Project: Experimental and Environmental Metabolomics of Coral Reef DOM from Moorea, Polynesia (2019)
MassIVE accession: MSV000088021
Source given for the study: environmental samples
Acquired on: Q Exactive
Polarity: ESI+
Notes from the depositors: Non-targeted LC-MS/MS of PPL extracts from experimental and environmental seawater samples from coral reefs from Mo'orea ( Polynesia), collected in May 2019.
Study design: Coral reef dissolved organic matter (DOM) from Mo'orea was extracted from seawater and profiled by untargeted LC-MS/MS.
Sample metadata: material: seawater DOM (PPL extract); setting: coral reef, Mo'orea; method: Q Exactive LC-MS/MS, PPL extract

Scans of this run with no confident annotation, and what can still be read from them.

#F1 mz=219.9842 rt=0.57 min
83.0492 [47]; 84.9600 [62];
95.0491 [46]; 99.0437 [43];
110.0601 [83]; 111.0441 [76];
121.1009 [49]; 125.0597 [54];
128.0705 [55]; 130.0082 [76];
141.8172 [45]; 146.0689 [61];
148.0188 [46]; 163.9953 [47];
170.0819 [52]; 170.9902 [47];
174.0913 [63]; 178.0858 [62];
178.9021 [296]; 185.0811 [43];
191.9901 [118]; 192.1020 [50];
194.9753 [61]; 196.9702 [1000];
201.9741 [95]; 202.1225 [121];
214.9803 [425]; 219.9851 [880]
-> Likely inorganic or metal-containing ion. A better scan would help confirm this. Confidence 0.78.

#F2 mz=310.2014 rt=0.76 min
83.0493 [21] <C5H7O+>; 84.0446 [72] <C4H6NO+>;
85.0286 [32] <C4H5O2+>; 87.0442 [57] <C4H7O2+>;
94.0653 [21] <C6H8N+>; 95.0492 [28] <C6H7O+>;
97.0284 [28] <C5H5O2+>; 98.0601 [46] <C5H8NO+>;
99.0441 [29] <C5H7O2+>; 102.0551 [33] <C4H8NO2+>;
111.0442 [25] <C6H7O2+>; 112.0756 [27] <C6H10NO+>;
116.0707 [121] <C5H10NO2+>; 124.1122 [47] <C8H14N+>;
127.0392 [31] <C6H7O3+>; 128.0707 [25] <C6H10NO2+>;
130.0864 [117] <C6H12NO2+>; 146.0813 [101] <C6H12NO3+>;
158.0815 [44] <C7H12NO3+>; 165.0548 [50] <C9H9O3+>;
218.1023 [21]; 242.1025 [32];
246.0941 [24]; 260.1129 [90];
278.1237 [349]; 292.1412 [67];
293.1138 [28]; 310.2016 [1000] <C17H28NO4+ precursor>
-> Ion formula probably C17H28NO4+. Confidence 0.58.

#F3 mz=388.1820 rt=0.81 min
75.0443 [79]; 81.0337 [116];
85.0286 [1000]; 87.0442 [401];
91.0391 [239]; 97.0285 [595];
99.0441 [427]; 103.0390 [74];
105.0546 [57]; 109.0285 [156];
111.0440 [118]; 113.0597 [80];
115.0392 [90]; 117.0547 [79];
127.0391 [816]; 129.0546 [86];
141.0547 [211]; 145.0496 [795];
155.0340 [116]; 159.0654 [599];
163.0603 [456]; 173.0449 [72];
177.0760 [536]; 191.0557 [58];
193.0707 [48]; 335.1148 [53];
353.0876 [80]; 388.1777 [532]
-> Small ions: 173.0449 C7H9O5+, 163.0603 C6H11O5+, 159.0654 C7H11O4+, 155.0340 C7H7O4+, 145.0496 C6H9O4+, 141.0547 C7H9O3+, 129.0546 C6H9O3+, 127.0391 C6H7O3+, 117.0547 C5H9O3+, 115.0392 C5H7O3+, 113.0597 C6H9O2+, 111.0440 C6H7O2+, 109.0285 C6H5O2+, 105.0546 C4H9O3+, 103.0390 C4H7O3+, 99.0441 C5H7O2+, 97.0285 C5H5O2+, 91.0391 C3H7O3+, 87.0442 C4H7O2+, 85.0286 C4H5O2+, 81.0337 C5H5O+, 75.0443 C3H7O2+. Possible markers: 163.0603 (hexose oxonium). No formula scored well. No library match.

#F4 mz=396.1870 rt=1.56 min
83.0494 [58] <C5H7O+>; 84.0446 [54] <C4H6NO+>;
96.0445 [76] <C5H6NO+>; 97.0286 [46] <C5H5O2+>;
98.0601 [78] <C5H8NO+>; 99.0440 [38];
100.0759 [35]; 101.0599 [37];
110.0603 [45] <C6H8NO+>; 111.0442 [96] <C6H7O2+>;
126.0551 [238] <C6H8NO2+>; 128.0706 [54] <C6H10NO2+>;
138.0551 [1000] <C7H8NO2+>; 140.0707 [46] <C7H10NO2+>;
141.0545 [46] <C7H9O3+>; 144.0654 [73] <C6H10NO3+>;
152.0711 [45] <C8H10NO2+>; 158.0814 [100] <C7H12NO3+>;
168.0657 [442] <C8H10NO3+>; 170.0811 [87] <C8H12NO3+>;
186.0763 [114] <C8H12NO4+>; 188.0921 [40];
200.0916 [119] <C9H14NO4+>; 204.0871 [110] <C8H14NO5+>;
218.1024 [203] <C9H16NO5+>; 361.0984 [51];
378.1211 [91]; 379.1065 [90]
-> [M+H]+ of C16H29NO10; a weak lead is COC1OC(C)C(OC2OC(CO)C(O)C(OC)C2NC(C)=O)C(O)C1O or something close to it. Likely class: Organooxygen compounds. Confidence 0.51.

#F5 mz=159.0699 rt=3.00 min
76.0218 [51] <C2H6NS+>; 81.0701 [10];
85.0285 [10]; 89.0168 [24] <C2H5N2S+>;
95.0854 [11]; 97.0648 [7];
99.0441 [9]; 103.0324 [104] <C3H7N2S+>;
104.0402 [33]; 116.0277 [20] <C3H6N3S+>;
123.0804 [6]; 141.0910 [11];
144.0465 [10]; 159.0701 [1000] <C5H11N4S+ precursor>
-> Likely formula C5H10N4S ([M+H]+, ion C5H11N4S+). Confidence 0.84.
Structure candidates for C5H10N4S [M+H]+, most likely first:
- 3-N,5-N,5-N-trimethyl-1,2,4-thiadiazole-3,5-diamine, CNc1nsc(N(C)C)n1 (24%)
- CNc1nnc(N(C)C)s1 (in silico) (5%)
- 5-imino-N,N,4-trimethyl-1,3,4-thiadiazol-2-amine, CN(C)c1nn(C)c(=N)s1 (5%)
- none of these (66%)

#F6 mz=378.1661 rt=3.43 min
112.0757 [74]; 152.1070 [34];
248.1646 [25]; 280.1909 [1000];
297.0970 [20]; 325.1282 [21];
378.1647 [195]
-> Ion formula probably C18H24N3O6+. Another ion of the same compound would help confirm this. Some main peaks are unassigned, so the spectrum may be mixed.

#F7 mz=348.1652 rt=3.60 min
85.0285 [156] <C4H5O2+>; 88.0758 [121];
95.0492 [119] <C6H7O+>; 98.0601 [136];
99.0441 [97] <C5H7O2+>; 109.0649 [91] <C7H9O+>;
130.0864 [166]; 179.0703 [125] <C10H11O3+>;
189.0909 [93] <C12H13O2+>; 207.0654 [344];
207.1006 [90]; 221.0808 [92] <C12H13O4+>;
224.0916 [146]; 225.0757 [118];
235.0965 [107] <C13H15O4+>; 239.0916 [104] <C12H15O5+>;
249.1124 [156] <C14H17O4+>; 267.0866 [154] <C13H15O6+>;
267.1226 [163] <C14H19O5+>; 277.1074 [140] <C15H17O5+>;
284.1128 [191] <C13H18NO6+>; 285.0971 [157] <C13H17O7+>;
295.1177 [251] <C15H19O6+>; 313.0917 [155];
313.1279 [245] <C15H21O7+>; 316.1391 [1000] <C14H22NO7+>;
330.1378 [104]; 331.1338 [115]
-> Ion formula probably C15H26NO8+. Confidence 0.88.

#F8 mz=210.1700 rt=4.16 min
89.0598 [279] <C4H9O2+>; 98.0601 [57];
103.0754 [1000] <C5H11O2+>; 109.0649 [59] <C7H9O+>;
117.0911 [708] <C6H13O2+>; 131.1068 [25];
133.0860 [133] <C6H13O3+>; 147.1016 [96] <C7H15O3+>;
150.0900 [27]; 151.0966 [26];
164.1066 [31]; 192.1003 [31];
193.1435 [289] <C9H21O4+>
-> Tentatively 1-[2-(2-ethoxyethoxy)ethoxy]-2-methoxyethane, CCOCCOCCOCCOC (C9H20O4, [M+NH4]+). Likely class: Organooxygen compounds. Confidence 0.57.
Structure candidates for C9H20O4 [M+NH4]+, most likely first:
- 1-[2-(2-ethoxyethoxy)ethoxy]-2-methoxyethane, CCOCCOCCOCCOC (57%)
- none of these (43%)

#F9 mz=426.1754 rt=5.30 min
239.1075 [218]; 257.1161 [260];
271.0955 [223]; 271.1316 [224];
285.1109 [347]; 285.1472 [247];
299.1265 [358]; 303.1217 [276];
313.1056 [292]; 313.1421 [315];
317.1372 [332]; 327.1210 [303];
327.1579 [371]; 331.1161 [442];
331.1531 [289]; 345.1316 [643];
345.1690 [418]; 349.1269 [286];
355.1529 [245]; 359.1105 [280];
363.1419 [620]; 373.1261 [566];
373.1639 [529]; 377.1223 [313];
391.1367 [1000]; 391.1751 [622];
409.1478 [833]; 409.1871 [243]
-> Ion formula probably C20H28NO9+. A better scan would help confirm this.

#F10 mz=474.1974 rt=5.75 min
109.0648 [443] <C7H9O+>; 167.0705 [475] <C9H11O3+>;
231.1017 [473] <C14H15O3+>; 259.0968 [454] <C15H15O4+>;
273.1123 [604]; 287.1279 [451];
301.1074 [650]; 315.1227 [635] <C18H19O5+>;
319.1178 [693]; 329.1016 [529] <C18H17O6+>;
333.1339 [720] <C18H21O6+>; 343.1177 [435] <C19H19O6+>;
343.1547 [439] <C20H23O5+>; 347.1124 [649] <C18H19O7+>;
361.1281 [920] <C19H21O7+>; 361.1656 [451] <C20H25O6+>;
365.1230 [822] <C18H21O8+>; 375.1444 [553] <C20H23O7+>;
379.1391 [982] <C19H23O8+>; 389.1224 [545] <C20H21O8+>;
389.1608 [478]; 393.1551 [757] <C20H25O8+>;
407.1337 [1000] <C20H23O9+>; 411.1672 [439];
421.1487 [651] <C21H25O9+>; 421.1978 [521];
425.1414 [630]; 439.1537 [981]
-> Likely formula C21H28O11 ([M+NH4]+, ion C21H32NO11+). Confidence 0.89.

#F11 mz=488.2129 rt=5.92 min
81.0701 [529] <C6H9+>; 89.0598 [992] <C4H9O2+>;
95.0492 [521] <C6H7O+>; 109.0649 [668] <C7H9O+>;
117.0546 [727] <C5H9O3+>; 133.0860 [671] <C6H13O3+>;
167.0706 [503] <C9H11O3+>; 273.1122 [560];
287.1280 [610]; 297.1119 [622];
301.1072 [690]; 315.1227 [712];
329.1387 [634] <C19H21O5+>; 333.1336 [613];
343.1178 [671] <C19H19O6+>; 347.1491 [540] <C19H23O6+>;
357.1330 [658] <C20H21O6+>; 361.1280 [749] <C19H21O7+>;
375.1441 [953] <C20H23O7+>; 379.1388 [640] <C19H23O8+>;
389.1602 [506] <C21H25O7+>; 393.1546 [907] <C20H25O8+>;
403.1358 [708]; 407.1746 [735];
421.1514 [1000]; 435.1598 [770];
439.1647 [604]; 453.1789 [876]
-> Likely formula C22H30O11 ([M+NH4]+, ion C22H34NO11+). Confidence 0.95.

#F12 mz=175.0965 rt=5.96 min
83.0493 [193] <C5H7O+>; 97.0648 [136] <C6H9O+>;
111.0441 [783] <C6H7O2+>; 115.0753 [1000] <C6H11O2+>;
129.0546 [612] <C6H9O3+>; 143.0703 [274] <C7H11O3+>;
161.0808 [227] <C7H13O4+>
-> Likely Dimethyl adipate, COC(=O)CCCCC(=O)OC (C8H14O4, [M+H]+). Likely class: Fatty Acyls. Confidence 0.75.
Structure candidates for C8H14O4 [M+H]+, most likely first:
- Dimethyl adipate, COC(=O)CCCCC(=O)OC (75%)
- none of these (25%)

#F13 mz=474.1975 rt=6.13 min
95.0494 [498] <C6H7O+>; 109.0650 [485] <C7H9O+>;
155.0704 [514] <C8H11O3+>; 167.0707 [474] <C9H11O3+>;
259.0969 [475] <C15H15O4+>; 273.1125 [512];
287.1278 [480]; 301.1071 [681];
315.1230 [543] <C18H19O5+>; 319.1178 [601];
329.1018 [517] <C18H17O6+>; 329.1386 [553] <C19H21O5+>;
333.1334 [568] <C18H21O6+>; 347.1125 [708] <C18H19O7+>;
347.1496 [514] <C19H23O6+>; 361.1282 [867] <C19H21O7+>;
361.1654 [592] <C20H25O6+>; 365.1232 [478] <C18H21O8+>;
379.1390 [1000] <C19H23O8+>; 389.1218 [468];
389.1605 [539]; 393.1543 [626] <C20H25O8+>;
407.1332 [978] <C20H23O9+>; 407.1727 [496];
421.1475 [506]; 421.1968 [529];
425.1386 [770]; 439.1507 [831]
-> Ion formula probably C21H32NO11+. Confidence 0.75.

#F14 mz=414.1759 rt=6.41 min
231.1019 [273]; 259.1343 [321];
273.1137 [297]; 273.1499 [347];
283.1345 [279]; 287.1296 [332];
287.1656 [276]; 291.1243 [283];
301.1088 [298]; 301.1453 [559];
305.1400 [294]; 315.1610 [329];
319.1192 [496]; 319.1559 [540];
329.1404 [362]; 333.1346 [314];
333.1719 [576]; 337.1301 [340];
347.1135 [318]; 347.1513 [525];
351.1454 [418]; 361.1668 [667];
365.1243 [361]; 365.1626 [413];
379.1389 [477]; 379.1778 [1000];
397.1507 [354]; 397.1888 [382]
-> Losses from the precursor: NH3 to 397.1507, H2O + NH3 to 379.1389. No formula scored well. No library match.

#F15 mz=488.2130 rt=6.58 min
95.0493 [466] <C6H7O+>; 109.0650 [558] <C7H9O+>;
123.0805 [441] <C8H11O+>; 153.0547 [445] <C8H9O3+>;
155.0704 [490] <C8H11O3+>; 167.0708 [480] <C9H11O3+>;
181.0859 [442] <C10H13O3+>; 217.0865 [443] <C13H13O3+>;
231.1022 [465] <C14H15O3+>; 245.1175 [488] <C15H17O3+>;
273.1125 [507]; 297.1125 [438];
301.1072 [671]; 315.1228 [646];
319.1178 [468]; 333.1340 [548];
343.1177 [688] <C19H19O6+>; 347.1496 [457] <C19H23O6+>;
361.1282 [770] <C19H21O7+>; 375.1441 [963] <C20H23O7+>;
379.1374 [621]; 389.1223 [433] <C20H21O8+>;
393.1541 [934] <C20H25O8+>; 403.1327 [651];
421.1458 [1000]; 435.1538 [434];
439.1596 [733] <C21H27O10+>; 453.1723 [749]
-> Likely formula C22H30O11 ([M+NH4]+, ion C22H34NO11+). Confidence 0.95.
